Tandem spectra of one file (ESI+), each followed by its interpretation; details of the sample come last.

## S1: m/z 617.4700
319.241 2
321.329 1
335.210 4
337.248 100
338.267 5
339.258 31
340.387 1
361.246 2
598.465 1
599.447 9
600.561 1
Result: Best ion formula, uncertain: C36H66NaO6+. This scan alone may not settle the call. Elutes at 8.8 min.

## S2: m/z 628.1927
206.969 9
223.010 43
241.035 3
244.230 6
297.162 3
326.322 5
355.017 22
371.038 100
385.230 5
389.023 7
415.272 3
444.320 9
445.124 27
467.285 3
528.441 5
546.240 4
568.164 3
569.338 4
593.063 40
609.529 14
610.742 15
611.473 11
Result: Likely siloxane background ion. This scan alone may not settle the call. Elutes at 10.2 min.

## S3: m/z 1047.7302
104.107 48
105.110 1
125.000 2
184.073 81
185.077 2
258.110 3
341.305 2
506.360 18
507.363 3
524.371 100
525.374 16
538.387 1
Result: The ion is C52H109N2O14P2+. Class: Glycerophospholipids. Elutes at 9.0 min.
Peaks: 104.107 C5H14NO+; 184.073 C5H15NO4P+

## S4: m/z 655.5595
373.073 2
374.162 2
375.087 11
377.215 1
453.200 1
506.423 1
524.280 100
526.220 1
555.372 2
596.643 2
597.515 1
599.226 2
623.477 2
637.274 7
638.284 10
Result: Best ion formula, uncertain: C38H75N2O6+. This scan alone may not settle the call. Much of the strong signal is not assigned to this ion. Elutes at 9.1 min.

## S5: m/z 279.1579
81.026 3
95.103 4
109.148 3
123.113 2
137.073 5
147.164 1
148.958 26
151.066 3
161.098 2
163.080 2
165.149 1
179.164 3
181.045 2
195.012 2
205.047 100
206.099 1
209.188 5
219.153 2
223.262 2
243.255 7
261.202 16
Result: The ion is C16H23O4+. This scan alone may not settle the call. Much of the strong signal is not assigned to this ion. Elutes at 9.4 min.

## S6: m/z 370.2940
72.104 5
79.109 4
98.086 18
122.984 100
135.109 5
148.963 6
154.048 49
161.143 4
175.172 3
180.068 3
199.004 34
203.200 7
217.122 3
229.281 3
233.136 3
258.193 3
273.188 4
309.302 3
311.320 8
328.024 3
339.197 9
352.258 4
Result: Best ion formula, uncertain: C21H40NO4+. This scan alone may not settle the call. Much of the strong signal is not assigned to this ion. Elutes at 8.8 min.

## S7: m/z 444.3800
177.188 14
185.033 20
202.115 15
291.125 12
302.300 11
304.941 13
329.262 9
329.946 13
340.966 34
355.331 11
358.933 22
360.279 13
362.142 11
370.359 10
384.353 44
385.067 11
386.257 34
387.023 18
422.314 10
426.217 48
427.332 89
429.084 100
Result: Likely siloxane background ion. This scan alone may not settle the call. Elutes at 10.2 min.

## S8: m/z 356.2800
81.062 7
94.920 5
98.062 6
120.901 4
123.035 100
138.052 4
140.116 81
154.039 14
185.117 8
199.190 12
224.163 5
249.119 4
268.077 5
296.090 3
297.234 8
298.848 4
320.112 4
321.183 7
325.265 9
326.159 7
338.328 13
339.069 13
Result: Best ion formula, uncertain: C20H38NO4+. This scan alone may not settle the call. Much of the strong signal is not assigned to this ion. Elutes at 10.5 min.

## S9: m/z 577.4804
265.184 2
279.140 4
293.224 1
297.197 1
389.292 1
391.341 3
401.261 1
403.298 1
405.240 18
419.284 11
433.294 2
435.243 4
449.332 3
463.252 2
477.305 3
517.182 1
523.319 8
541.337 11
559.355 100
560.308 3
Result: Best ion formula, uncertain: C36H65O5+. This scan alone may not settle the call. Much of the strong signal is not assigned to this ion. Elutes at 9.8 min.

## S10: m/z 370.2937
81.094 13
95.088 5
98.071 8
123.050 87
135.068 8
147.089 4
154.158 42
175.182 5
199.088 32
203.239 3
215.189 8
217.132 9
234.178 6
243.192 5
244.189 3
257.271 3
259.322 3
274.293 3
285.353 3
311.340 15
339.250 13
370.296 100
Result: Best ion formula, uncertain: C21H40NO4+. Elutes at 9.4 min.

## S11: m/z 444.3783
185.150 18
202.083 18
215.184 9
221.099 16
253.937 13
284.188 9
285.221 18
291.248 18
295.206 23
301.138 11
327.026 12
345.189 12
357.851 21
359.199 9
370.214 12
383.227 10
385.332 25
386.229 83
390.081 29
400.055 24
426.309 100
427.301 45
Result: Best ion formula, uncertain: C24H50N3O4+. This scan alone may not settle the call. Much of the strong signal is not assigned to this ion. Elutes at 9.6 min.

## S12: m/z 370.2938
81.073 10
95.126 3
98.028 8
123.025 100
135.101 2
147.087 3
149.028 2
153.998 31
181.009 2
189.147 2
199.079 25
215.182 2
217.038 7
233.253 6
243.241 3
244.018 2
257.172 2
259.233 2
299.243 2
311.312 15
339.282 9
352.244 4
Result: Best ion formula, uncertain: C21H40NO4+. Much of the strong signal is not assigned to this ion. Elutes at 9.7 min.

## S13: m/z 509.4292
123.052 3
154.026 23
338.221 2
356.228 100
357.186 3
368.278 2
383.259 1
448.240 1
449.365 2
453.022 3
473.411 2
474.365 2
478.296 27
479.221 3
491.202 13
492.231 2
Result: Best ion formula, uncertain: C30H57N2O4+. This scan alone may not settle the call. Elutes at 9.3 min.

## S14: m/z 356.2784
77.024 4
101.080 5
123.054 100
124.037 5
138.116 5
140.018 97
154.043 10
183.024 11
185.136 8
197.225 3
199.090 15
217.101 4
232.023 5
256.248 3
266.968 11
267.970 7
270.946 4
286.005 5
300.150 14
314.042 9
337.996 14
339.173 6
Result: Best ion formula, uncertain: C20H38NO4+. This scan alone may not settle the call. Elutes at 9.9 min.

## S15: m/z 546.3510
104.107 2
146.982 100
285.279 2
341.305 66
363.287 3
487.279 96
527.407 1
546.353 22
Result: Probably LPC 18:0, C26H54NO7P, as [M+Na]+. Elutes at 8.6 min.
Peaks: 146.982 C2H5NaO4P+; 341.305 C21H41O3+; 487.279 C23H45NaO7P+; 546.353 C26H54NNaO7P+ precursor

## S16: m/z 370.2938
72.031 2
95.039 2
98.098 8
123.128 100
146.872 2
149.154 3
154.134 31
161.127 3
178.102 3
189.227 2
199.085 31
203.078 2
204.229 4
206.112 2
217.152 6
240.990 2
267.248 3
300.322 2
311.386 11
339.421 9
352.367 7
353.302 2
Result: Best ion formula, uncertain: C21H40NO4+. Elutes at 10.5 min.

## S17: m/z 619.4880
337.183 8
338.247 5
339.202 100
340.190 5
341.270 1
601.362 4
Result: Best ion formula, uncertain: C36H68NaO6+. This scan alone may not settle the call. Much of the strong signal is not assigned to this ion. Elutes at 8.4 min.

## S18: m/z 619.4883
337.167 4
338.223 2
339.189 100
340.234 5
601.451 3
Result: Best ion formula, uncertain: C36H68NaO6+. This scan alone may not settle the call. Much of the strong signal is not assigned to this ion. Elutes at 9.4 min.

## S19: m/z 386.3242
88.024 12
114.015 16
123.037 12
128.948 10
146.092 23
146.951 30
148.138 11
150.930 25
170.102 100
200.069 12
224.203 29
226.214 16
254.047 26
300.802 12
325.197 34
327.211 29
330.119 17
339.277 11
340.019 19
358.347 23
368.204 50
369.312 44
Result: Best ion formula, uncertain: C22H44NO4+. This scan alone may not settle the call. Much of the strong signal is not assigned to this ion. Elutes at 9.8 min.

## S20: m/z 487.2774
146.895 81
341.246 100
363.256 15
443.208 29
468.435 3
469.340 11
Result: Best ion formula, uncertain: C23H45NaO7P+. This scan alone may not settle the call. Elutes at 9.0 min.

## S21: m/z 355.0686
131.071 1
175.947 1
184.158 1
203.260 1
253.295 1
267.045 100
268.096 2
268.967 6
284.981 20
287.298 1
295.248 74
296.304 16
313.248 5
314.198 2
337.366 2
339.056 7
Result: Likely siloxane background ion. This scan alone may not settle the call. Elutes at 8.7 min.

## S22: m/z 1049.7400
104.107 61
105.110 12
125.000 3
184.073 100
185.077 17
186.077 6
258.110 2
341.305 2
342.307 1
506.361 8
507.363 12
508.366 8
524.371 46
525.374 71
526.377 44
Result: Best ion formula, uncertain: C52H109N2O14P2+. What was isolated is the M+2 isotope of that ion. Elutes at 9.0 min.

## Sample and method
Organism or sample type: Homo sapiens
Mass spectrometer: LTQ Velos ETD
Method: LC-MS/MS lipidomics, positive mode
Material: blood plasma
Clinical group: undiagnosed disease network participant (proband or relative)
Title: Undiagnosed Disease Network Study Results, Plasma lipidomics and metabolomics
